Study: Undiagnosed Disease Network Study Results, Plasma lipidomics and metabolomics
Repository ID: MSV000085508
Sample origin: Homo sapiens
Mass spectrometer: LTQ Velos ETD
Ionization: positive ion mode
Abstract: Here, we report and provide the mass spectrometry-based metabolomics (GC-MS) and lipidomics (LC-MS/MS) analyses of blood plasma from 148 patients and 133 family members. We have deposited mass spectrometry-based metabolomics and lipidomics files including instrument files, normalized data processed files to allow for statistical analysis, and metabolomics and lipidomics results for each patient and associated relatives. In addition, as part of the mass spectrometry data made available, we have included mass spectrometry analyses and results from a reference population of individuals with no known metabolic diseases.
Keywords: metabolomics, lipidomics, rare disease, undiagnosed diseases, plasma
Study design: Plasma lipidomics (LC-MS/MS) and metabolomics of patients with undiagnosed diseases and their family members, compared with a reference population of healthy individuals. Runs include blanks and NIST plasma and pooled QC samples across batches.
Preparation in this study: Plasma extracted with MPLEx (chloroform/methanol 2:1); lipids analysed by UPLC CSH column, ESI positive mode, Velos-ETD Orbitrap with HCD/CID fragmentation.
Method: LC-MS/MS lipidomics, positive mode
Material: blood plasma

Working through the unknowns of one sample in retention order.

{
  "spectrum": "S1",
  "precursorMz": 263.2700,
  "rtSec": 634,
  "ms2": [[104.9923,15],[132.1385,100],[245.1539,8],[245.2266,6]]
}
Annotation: Best ion formula, uncertain: C14H35N2O2+. (p = 0.74).
Assigned peaks: 132.1385 C7H18NO+

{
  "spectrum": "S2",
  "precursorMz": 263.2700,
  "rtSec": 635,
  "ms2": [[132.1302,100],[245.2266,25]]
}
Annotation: Best ion formula, uncertain: C14H35N2O2+. A better scan would help confirm this. Much of the strong signal is not assigned to this ion.

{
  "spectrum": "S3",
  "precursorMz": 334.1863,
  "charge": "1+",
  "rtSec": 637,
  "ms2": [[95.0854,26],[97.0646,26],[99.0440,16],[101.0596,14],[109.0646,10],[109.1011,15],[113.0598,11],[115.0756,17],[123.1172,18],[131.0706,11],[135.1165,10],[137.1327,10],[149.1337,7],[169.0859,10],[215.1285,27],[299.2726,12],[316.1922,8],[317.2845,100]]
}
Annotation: Best ion formula, uncertain: C15H28NO7+. The call may need more than this one scan. (p = 0.74).
Assigned peaks: 95.0854 C7H11+ | 97.0646 C6H9O+ | 99.0440 C5H7O2+ | 101.0596 C5H9O2+ | 109.0646 C7H9O+ | 109.1011 C8H13+ | 113.0598 C6H9O2+ | 115.0756 C6H11O2+ | 123.1172 C9H15+ | 131.0706 C6H11O3+ | 135.1165 C10H15+ | 137.1327 C10H17+ | 169.0859 C9H13O3+ | 215.1285 C11H19O4+

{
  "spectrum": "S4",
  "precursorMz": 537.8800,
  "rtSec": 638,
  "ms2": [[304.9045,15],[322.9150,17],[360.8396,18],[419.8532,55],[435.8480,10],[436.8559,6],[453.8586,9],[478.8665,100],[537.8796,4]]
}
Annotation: Reads as inorganic or metal-containing ion. (p = 0.80)

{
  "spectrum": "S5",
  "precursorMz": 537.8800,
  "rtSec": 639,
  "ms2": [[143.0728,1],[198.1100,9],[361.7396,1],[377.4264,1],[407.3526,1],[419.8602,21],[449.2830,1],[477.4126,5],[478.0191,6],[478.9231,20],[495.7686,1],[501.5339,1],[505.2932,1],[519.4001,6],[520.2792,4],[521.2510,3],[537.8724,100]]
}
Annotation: Reads as inorganic or metal-containing ion. A better scan would help confirm this. (p = 0.78)

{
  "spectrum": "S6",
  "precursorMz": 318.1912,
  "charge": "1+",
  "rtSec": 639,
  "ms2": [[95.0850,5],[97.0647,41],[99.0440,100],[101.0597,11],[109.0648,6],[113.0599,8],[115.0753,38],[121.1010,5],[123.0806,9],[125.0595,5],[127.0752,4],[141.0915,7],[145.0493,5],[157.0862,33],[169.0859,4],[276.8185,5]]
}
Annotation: Ion C15H28NO6+, likely [M+NH4]+ of C15H24O6; structure open. (p = 0.87).
Chance of each structure for C15H24O6 [M+NH4]+: CC=COC1C(C2COC(C)(C)O2)OC2OC(C)(C)OC21 0.11 | not listed 0.89
Assigned peaks: 95.0850 C7H11+ | 97.0647 C6H9O+ | 99.0440 C5H7O2+ | 101.0597 C5H9O2+ | 109.0648 C7H9O+ | 113.0599 C6H9O2+ | 115.0753 C6H11O2+ | 121.1010 C9H13+ | 123.0806 C8H11O+ | 125.0595 C7H9O2+ | 127.0752 C7H11O2+ | 141.0915 C8H13O2+ | 145.0493 C6H9O4+ | 157.0862 C8H13O3+ | 169.0859 C9H13O3+

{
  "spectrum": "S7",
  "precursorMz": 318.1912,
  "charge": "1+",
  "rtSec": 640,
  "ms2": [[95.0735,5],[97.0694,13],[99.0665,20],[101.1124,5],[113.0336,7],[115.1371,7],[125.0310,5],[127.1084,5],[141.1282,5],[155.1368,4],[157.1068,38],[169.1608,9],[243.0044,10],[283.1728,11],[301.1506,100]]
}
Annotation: The ion is C15H28NO6+. A better scan would help confirm this.

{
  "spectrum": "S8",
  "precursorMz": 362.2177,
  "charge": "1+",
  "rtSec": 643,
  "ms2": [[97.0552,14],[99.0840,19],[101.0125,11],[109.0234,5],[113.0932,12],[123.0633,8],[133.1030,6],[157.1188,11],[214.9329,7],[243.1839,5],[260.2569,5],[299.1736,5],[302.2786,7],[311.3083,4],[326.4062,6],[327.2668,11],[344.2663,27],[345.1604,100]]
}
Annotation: The ion is C17H32NO7+. A better scan would help confirm this.

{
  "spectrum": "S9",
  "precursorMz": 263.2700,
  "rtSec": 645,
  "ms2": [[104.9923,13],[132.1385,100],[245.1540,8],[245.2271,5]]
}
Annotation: Best ion formula, uncertain: C14H35N2O2+. (p = 0.74).
Assigned peaks: 132.1385 C7H18NO+

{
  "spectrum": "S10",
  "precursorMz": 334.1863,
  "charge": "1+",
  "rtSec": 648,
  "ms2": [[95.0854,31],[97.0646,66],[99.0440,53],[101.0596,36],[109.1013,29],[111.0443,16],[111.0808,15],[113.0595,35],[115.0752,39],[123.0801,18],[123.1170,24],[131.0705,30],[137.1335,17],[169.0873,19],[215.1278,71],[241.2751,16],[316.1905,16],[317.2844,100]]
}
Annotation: Best ion formula, uncertain: C15H28NO7+. The call may need more than this one scan. (p = 0.77).
Assigned peaks: 95.0854 C7H11+ | 97.0646 C6H9O+ | 99.0440 C5H7O2+ | 101.0596 C5H9O2+ | 109.1013 C8H13+ | 111.0443 C6H7O2+ | 111.0808 C7H11O+ | 113.0595 C6H9O2+ | 115.0752 C6H11O2+ | 123.0801 C8H11O+ | 123.1170 C9H15+ | 131.0705 C6H11O3+ | 137.1335 C10H17+ | 215.1278 C11H19O4+

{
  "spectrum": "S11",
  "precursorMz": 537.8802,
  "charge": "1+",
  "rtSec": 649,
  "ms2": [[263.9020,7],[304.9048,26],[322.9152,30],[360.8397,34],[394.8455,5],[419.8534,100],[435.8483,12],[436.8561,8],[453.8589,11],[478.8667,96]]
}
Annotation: Reads as inorganic or metal-containing ion. (p = 0.80)

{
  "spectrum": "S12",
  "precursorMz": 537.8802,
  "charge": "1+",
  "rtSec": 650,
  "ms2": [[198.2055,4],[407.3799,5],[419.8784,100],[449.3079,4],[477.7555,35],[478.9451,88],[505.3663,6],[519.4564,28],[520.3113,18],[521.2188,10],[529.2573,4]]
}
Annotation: Reads as inorganic or metal-containing ion. A better scan would help confirm this. (p = 0.77)

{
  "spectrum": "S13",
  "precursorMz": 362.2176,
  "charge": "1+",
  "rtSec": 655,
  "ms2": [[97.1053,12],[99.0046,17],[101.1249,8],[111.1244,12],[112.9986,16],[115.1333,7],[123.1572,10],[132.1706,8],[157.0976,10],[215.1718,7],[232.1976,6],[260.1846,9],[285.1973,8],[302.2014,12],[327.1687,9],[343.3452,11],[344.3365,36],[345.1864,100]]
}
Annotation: The ion is C17H32NO7+. A better scan would help confirm this.

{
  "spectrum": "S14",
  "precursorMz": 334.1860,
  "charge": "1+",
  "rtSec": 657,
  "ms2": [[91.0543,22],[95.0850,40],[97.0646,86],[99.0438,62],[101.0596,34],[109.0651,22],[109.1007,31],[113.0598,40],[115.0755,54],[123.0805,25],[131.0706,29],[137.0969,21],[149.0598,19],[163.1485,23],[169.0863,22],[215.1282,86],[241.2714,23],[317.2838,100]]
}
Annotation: Best ion formula, uncertain: C15H28NO7+. The call may need more than this one scan. (p = 0.80).
Assigned peaks: 91.0543 C7H7+ | 95.0850 C7H11+ | 97.0646 C6H9O+ | 99.0438 C5H7O2+ | 101.0596 C5H9O2+ | 109.0651 C7H9O+ | 109.1007 C8H13+ | 113.0598 C6H9O2+ | 115.0755 C6H11O2+ | 123.0805 C8H11O+ | 131.0706 C6H11O3+ | 137.0969 C9H13O+ | 149.0598 C9H9O2+ | 163.1485 C12H19+ | 169.0863 C9H13O3+ | 215.1282 C11H19O4+

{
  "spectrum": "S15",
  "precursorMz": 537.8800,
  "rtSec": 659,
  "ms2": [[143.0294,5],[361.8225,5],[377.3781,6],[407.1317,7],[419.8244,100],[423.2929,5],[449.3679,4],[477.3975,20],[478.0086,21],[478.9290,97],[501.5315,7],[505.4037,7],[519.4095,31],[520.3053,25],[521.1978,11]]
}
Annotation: Reads as inorganic or metal-containing ion. A better scan would help confirm this. (p = 0.76)

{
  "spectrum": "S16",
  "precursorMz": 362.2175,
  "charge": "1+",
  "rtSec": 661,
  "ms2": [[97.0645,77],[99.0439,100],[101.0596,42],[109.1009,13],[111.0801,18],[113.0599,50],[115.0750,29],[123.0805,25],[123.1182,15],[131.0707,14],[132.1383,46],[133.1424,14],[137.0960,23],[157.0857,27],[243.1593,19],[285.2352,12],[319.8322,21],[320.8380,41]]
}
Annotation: The ion is C17H32NO7+. A better scan would help confirm this. (p = 0.95).
Assigned peaks: 97.0645 C6H9O+ | 99.0439 C5H7O2+ | 101.0596 C5H9O2+ | 109.1009 C8H13+ | 111.0801 C7H11O+ | 113.0599 C6H9O2+ | 115.0750 C6H11O2+ | 123.0805 C8H11O+ | 131.0707 C6H11O3+ | 137.0960 C9H13O+ | 157.0857 C8H13O3+ | 243.1593 C13H23O4+

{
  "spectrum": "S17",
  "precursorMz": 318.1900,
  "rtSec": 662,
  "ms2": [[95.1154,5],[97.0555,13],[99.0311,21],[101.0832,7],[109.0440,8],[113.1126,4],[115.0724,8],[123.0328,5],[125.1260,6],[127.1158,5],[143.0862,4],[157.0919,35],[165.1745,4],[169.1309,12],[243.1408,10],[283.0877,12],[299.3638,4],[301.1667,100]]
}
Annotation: Best ion formula, uncertain: C15H28NO6+. A better scan would help confirm this.

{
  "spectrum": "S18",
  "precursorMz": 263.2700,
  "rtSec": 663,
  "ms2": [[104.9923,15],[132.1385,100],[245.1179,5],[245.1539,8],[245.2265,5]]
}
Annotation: Best ion formula, uncertain: C14H35N2O2+. (p = 0.74).
Assigned peaks: 132.1385 C7H18NO+

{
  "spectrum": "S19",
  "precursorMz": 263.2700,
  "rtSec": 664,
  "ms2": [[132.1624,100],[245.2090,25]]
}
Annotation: Best ion formula, uncertain: C14H35N2O2+. A better scan would help confirm this. Much of the strong signal is not assigned to this ion.

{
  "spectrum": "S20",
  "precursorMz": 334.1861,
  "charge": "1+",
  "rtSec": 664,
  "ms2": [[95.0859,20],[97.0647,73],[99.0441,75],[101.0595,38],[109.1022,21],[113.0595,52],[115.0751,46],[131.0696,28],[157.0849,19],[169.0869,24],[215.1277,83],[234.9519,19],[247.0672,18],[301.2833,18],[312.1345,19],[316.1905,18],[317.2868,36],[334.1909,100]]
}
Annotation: Best ion formula, uncertain: C15H28NO7+. The call may need more than this one scan. (p = 0.80).
Assigned peaks: 95.0859 C7H11+ | 97.0647 C6H9O+ | 99.0441 C5H7O2+ | 101.0595 C5H9O2+ | 113.0595 C6H9O2+ | 115.0751 C6H11O2+ | 131.0696 C6H11O3+ | 169.0869 C9H13O3+ | 215.1277 C11H19O4+

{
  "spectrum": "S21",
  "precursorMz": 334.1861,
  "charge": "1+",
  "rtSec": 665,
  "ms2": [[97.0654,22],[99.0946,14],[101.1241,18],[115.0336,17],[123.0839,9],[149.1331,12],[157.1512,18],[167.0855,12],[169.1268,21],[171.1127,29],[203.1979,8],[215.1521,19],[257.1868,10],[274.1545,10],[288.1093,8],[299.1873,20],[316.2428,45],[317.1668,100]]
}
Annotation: Low-mass fragments fit 149.1331 C11H17+, 97.0654 C6H9O+.

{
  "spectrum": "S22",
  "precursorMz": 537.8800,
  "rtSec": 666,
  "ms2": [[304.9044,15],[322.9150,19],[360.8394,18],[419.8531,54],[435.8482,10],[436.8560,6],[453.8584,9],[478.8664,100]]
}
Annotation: Reads as inorganic or metal-containing ion. (p = 0.80)

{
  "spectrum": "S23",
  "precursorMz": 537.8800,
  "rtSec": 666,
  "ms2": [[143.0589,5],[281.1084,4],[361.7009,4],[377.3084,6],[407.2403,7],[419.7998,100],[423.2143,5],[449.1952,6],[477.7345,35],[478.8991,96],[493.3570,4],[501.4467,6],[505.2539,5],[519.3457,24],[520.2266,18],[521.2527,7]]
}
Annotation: Reads as inorganic or metal-containing ion. A better scan would help confirm this. (p = 0.78)

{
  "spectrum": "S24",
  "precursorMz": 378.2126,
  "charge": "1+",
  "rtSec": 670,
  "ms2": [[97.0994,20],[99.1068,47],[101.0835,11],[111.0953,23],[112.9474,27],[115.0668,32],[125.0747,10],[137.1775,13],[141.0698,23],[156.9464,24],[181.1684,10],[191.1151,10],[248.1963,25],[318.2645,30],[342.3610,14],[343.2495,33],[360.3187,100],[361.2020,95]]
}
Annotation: Low-mass fragments fit 141.0698 C11H9+.

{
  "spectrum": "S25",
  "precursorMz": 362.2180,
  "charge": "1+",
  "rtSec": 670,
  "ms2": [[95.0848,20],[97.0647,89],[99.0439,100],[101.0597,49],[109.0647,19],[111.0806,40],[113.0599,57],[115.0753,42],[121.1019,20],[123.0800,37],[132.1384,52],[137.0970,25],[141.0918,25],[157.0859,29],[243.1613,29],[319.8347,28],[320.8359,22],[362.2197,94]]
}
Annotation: Low-mass fragments fit 157.0859 C8H13O3+, 132.1384 C7H18NO+, 121.1019 C9H13+, 115.0753 C6H11O2+, 113.0599 C6H9O2+, 111.0806 C7H11O+, 109.0647 C7H9O+, 101.0597 C5H9O2+, 99.0439 C5H7O2+, 97.0647 C6H9O+, 95.0848 C7H11+. Candidate ion formulas, none certain: C18H36NO2S2+ 0.25; C17H32NO7+ 0.21.
